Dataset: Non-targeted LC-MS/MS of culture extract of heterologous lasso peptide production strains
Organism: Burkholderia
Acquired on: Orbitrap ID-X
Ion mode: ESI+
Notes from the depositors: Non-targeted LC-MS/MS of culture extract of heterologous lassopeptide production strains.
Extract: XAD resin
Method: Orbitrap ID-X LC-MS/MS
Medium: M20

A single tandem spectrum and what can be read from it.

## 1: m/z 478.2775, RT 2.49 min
Large [above 25% of base peak]	70.065 [C4H8N+]; 120.081 [C8H10N+]; 169.134 [C9H17N2O+]; 211.156 [C10H19N4O+]; 217.119; 478.277 [C22H36N7O5+ (precursor)]
Medium [5-25%]	72.081 [C4H10N+]; 112.087 [C5H10N3+]; 140.082 [C6H10N3O+]; 157.108 [C6H13N4O+]; 196.145 [C10H18N3O+]; 223.108 [C11H15N2O3+]; 228.182 [C10H22N5O+]; 239.151 [C11H19N4O2+]
What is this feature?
Best ion formula, uncertain: C22H36N7O5+. (p = 0.82).
Possible structures for C22H35N7O5 [M+H]+ (probability): CC(C)C(NC(=O)C(N)CCCN=C(N)N)C(=O)NCC(=O)NC(Cc1ccccc1)C(=O)O (15%); other (85%)
